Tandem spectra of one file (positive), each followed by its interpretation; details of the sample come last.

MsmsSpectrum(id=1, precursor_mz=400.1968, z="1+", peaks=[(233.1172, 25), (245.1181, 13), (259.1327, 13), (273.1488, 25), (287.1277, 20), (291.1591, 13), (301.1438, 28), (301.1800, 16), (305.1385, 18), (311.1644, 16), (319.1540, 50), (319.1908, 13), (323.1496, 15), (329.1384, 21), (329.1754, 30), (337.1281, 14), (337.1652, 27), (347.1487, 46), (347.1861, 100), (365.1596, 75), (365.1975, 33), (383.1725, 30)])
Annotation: C19H30NO8+; most likely C19H26O8 as [M+NH4]+. No structure assigned. Eluted at 353 s.
Peak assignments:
  233.1172 C14H17O3+
  259.1327 C16H19O3+
  273.1488 C17H21O3+
  287.1277 C17H19O4+
  291.1591 C17H23O4+
  301.1438 C18H21O4+
  305.1385 C17H21O5+
  319.1540 C18H23O5+
  323.1496 C17H23O6+
  329.1384 C19H21O5+
  337.1281 C17H21O7+
  337.1652 C18H25O6+
  347.1487 C19H23O6+
  365.1596 C19H25O7+

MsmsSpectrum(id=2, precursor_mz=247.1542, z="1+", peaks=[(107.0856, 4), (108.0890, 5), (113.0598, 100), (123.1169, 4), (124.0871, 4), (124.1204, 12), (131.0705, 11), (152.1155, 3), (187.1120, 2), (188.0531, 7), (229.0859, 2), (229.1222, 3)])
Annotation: C12H23O5+; most likely C12H22O5 as [M+H]+. No structure assigned. Eluted at 367 s.
Peak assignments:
  113.0598 C6H9O2+
  131.0705 C6H11O3+

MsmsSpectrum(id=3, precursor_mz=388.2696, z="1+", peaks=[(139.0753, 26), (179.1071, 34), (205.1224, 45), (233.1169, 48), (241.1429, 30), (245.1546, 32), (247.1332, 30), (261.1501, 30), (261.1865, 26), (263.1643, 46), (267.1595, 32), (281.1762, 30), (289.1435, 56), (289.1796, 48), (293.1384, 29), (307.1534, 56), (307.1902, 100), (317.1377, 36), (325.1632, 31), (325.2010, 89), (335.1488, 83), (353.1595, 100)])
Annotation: Best ion formula, uncertain: C20H38NO6+. Some main peaks are unassigned, so the spectrum may be mixed. Eluted at 345 s.

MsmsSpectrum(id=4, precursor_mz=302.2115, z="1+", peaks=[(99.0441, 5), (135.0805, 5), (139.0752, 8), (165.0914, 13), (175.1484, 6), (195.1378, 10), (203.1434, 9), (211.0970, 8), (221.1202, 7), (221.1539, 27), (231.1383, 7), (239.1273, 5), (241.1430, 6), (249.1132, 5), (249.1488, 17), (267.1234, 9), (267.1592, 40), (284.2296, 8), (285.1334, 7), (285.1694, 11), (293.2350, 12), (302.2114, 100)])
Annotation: Best ion formula, uncertain: C19H28NO2+. A better scan would help confirm this. Eluted at 354 s.

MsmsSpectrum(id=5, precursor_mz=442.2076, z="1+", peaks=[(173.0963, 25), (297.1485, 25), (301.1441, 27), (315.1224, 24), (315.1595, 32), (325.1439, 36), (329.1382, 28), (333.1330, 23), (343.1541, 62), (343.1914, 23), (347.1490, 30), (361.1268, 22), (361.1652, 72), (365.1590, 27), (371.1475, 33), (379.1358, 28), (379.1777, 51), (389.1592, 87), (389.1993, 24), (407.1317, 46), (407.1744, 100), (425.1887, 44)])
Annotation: C21H32NO9+; most likely C21H28O9 as [M+NH4]+. No structure assigned. Eluted at 342 s.
Peak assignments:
  173.0963 C12H13O+
  297.1485 C19H21O3+
  301.1441 C18H21O4+
  315.1224 C18H19O5+
  315.1595 C19H23O4+
  325.1439 C20H21O4+
  329.1382 C19H21O5+
  333.1330 C18H21O6+
  343.1541 C20H23O5+
  347.1490 C19H23O6+
  361.1652 C20H25O6+
  365.1590 C19H25O7+
  389.1592 C21H25O7+

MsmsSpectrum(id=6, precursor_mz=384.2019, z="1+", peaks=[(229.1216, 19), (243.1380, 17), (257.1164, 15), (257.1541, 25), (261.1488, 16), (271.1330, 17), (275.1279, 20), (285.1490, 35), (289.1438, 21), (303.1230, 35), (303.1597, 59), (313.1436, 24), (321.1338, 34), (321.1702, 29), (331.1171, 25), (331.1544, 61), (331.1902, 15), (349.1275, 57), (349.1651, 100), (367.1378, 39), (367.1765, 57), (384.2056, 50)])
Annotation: Losses from the precursor: NH3 to 367.1765, H2O + NH3 to 349.1651. Ranked ion formulas (unconfirmed): C19H30NO7+, score 0.81. If right, neutral C19H26O7, [M+NH4]+. If C19H30NO7+: fragments: 367.1765 C19H27O7+, 349.1651 C19H25O6+, 331.1544 C19H23O5+, 321.1702 C18H25O5+, 321.1338 C17H21O6+, 313.1436 C19H21O4+, 303.1597 C18H23O4+, 303.1230 C17H19O5+, 289.1438 C17H21O4+, 285.1490 C18H21O3+, 275.1279 C16H19O4+, 271.1330 C17H19O3+, 261.1488 C16H21O3+, 257.1541 C17H21O2+, 243.1380 C16H19O2+. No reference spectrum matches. Eluted at 359 s.

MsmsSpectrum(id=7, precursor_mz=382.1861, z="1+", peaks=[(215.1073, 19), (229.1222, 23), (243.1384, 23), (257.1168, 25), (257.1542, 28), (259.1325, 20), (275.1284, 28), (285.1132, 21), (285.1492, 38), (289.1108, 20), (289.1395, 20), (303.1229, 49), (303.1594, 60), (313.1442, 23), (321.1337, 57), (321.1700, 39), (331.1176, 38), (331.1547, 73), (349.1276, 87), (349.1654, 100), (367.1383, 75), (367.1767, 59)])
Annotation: Best ion formula, uncertain: C19H28NO7+. Eluted at 339 s.
Peak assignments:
  215.1073 C14H15O2+
  229.1222 C15H17O2+
  243.1384 C16H19O2+
  257.1168 C16H17O3+
  257.1542 C17H21O2+
  259.1325 C16H19O3+
  275.1284 C16H19O4+
  285.1132 C17H17O4+
  285.1492 C18H21O3+
  303.1229 C17H19O5+
  303.1594 C18H23O4+
  321.1337 C17H21O6+
  321.1700 C18H25O5+

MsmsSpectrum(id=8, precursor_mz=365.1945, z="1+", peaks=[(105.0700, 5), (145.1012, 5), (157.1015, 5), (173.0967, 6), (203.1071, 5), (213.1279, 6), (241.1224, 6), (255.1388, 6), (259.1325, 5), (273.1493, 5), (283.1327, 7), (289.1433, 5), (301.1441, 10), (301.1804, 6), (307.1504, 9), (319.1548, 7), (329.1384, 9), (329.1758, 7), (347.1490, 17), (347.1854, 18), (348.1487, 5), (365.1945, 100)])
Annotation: Ion formula C18H30NaO6+; adduct and structure open. A better scan would help confirm this. Eluted at 349 s.

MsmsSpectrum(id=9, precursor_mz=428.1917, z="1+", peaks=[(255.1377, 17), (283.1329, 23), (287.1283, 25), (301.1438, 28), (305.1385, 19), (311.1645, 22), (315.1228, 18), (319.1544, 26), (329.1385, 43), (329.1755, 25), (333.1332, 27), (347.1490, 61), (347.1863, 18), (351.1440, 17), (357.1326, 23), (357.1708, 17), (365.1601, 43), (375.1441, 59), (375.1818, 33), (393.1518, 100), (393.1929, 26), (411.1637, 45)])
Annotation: C20H30NO9+; most likely C20H26O9 as [M+NH4]+. No structure assigned. Eluted at 337 s.
Peak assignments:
  255.1377 C17H19O2+
  283.1329 C18H19O3+
  287.1283 C17H19O4+
  301.1438 C18H21O4+
  305.1385 C17H21O5+
  315.1228 C18H19O5+
  319.1544 C18H23O5+
  329.1385 C19H21O5+
  333.1332 C18H21O6+
  347.1490 C19H23O6+
  351.1440 C18H23O7+
  357.1326 C20H21O6+
  365.1601 C19H25O7+
  375.1441 C20H23O7+

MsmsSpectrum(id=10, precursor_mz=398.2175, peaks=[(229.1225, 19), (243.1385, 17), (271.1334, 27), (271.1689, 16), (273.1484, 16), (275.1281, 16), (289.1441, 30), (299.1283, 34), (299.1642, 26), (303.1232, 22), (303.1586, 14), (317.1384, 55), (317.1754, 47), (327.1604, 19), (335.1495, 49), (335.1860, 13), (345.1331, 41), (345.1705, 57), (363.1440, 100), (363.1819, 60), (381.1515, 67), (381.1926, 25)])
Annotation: C20H32NO7+; most likely C20H28O7 as [M+NH4]+. No structure assigned. Eluted at 362 s.
Peak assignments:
  271.1334 C17H19O3+
  271.1689 C18H23O2+
  273.1484 C17H21O3+
  289.1441 C17H21O4+
  299.1283 C18H19O4+
  299.1642 C19H23O3+
  303.1232 C17H19O5+
  303.1586 C18H23O4+
  317.1384 C18H21O5+
  317.1754 C19H25O4+
  327.1604 C20H23O4+
  335.1495 C18H23O6+
  335.1860 C19H27O5+
  345.1705 C20H25O5+
  363.1819 C20H27O6+
  381.1926 C20H29O7+

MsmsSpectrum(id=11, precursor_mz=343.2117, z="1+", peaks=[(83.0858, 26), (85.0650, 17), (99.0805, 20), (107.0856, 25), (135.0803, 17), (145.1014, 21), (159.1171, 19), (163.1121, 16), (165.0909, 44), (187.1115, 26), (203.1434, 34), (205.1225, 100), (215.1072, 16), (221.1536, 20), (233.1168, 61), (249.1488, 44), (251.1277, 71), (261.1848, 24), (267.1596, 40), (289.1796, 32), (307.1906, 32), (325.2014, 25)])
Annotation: Best ion formula, uncertain: C18H31O6+. Eluted at 350 s.
Peak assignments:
  83.0858 C6H11+
  85.0650 C5H9O+
  99.0805 C6H11O+
  107.0856 C8H11+
  135.0803 C9H11O+
  145.1014 C11H13+
  159.1171 C12H15+
  163.1121 C11H15O+
  165.0909 C10H13O2+
  187.1115 C13H15O+
  221.1536 C14H21O2+
  249.1488 C15H21O3+
  261.1848 C17H25O2+
  267.1596 C15H23O4+
  289.1796 C18H25O3+
  307.1906 C18H27O4+
  325.2014 C18H29O5+

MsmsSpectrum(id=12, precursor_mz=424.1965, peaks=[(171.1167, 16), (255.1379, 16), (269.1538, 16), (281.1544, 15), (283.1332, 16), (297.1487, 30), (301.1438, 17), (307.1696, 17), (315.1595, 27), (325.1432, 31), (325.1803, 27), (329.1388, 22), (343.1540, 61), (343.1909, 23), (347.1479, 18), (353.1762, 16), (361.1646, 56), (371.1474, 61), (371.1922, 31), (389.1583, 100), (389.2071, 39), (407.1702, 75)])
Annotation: C21H30NO8+; most likely C21H26O8 as [M+NH4]+. No structure assigned. Eluted at 356 s.
Peak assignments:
  171.1167 C13H15+
  255.1379 C17H19O2+
  269.1538 C18H21O2+
  281.1544 C19H21O2+
  283.1332 C18H19O3+
  297.1487 C19H21O3+
  301.1438 C18H21O4+
  315.1595 C19H23O4+
  325.1432 C20H21O4+
  329.1388 C19H21O5+
  343.1540 C20H23O5+
  361.1646 C20H25O6+
  407.1702 C21H27O8+

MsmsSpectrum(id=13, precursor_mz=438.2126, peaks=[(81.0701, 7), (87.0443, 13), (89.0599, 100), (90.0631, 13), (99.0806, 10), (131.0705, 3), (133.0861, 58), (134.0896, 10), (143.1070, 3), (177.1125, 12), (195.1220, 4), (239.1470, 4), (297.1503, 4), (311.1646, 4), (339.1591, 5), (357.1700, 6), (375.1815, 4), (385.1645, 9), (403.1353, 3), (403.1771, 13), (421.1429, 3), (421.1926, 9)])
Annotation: C22H32NO8+; most likely C22H28O8 as [M+NH4]+. No structure assigned. Eluted at 365 s.
Peak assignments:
  81.0701 C6H9+
  87.0443 C4H7O2+
  89.0599 C4H9O2+
  99.0806 C6H11O+
  133.0861 C6H13O3+
  177.1125 C8H17O4+
  311.1646 C20H23O3+
  339.1591 C21H23O4+
  357.1700 C21H25O5+
  385.1645 C22H25O6+

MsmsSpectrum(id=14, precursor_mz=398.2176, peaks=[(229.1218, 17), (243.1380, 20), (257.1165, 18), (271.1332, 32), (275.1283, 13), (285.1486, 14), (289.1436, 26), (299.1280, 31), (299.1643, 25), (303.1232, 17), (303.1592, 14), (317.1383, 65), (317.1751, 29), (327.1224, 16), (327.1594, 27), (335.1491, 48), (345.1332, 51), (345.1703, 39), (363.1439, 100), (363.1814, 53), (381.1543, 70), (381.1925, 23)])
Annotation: C20H32NO7+; most likely C20H28O7 as [M+NH4]+. No structure assigned. Eluted at 342 s.
Peak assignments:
  271.1332 C17H19O3+
  285.1486 C18H21O3+
  289.1436 C17H21O4+
  299.1280 C18H19O4+
  299.1643 C19H23O3+
  303.1232 C17H19O5+
  303.1592 C18H23O4+
  317.1383 C18H21O5+
  317.1751 C19H25O4+
  327.1594 C20H23O4+
  335.1491 C18H23O6+
  345.1703 C20H25O5+
  363.1814 C20H27O6+
  381.1925 C20H29O7+

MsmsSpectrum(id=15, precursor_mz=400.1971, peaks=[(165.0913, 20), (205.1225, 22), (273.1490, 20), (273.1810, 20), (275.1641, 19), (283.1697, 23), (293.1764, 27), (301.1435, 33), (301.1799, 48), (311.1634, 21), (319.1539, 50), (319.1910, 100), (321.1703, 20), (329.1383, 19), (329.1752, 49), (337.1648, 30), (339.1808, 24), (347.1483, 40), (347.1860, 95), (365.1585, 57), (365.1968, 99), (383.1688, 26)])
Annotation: C19H30NO8+; most likely C19H26O8 as [M+NH4]+. No structure assigned. Eluted at 366 s.
Peak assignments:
  165.0913 C10H13O2+
  205.1225 C13H17O2+
  273.1490 C17H21O3+
  275.1641 C17H23O3+
  301.1435 C18H21O4+
  319.1539 C18H23O5+
  321.1703 C18H25O5+
  329.1383 C19H21O5+
  337.1648 C18H25O6+
  339.1808 C18H27O6+
  347.1483 C19H23O6+

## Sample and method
Source given for the study: environmental samples
Acquired on: Q Exactive
Setting: coral reef
Material: reef water dissolved organic matter
Project: Moorea2021 Diel PearlJam Recharge
Tags: Coral reefs, DOM
Accession: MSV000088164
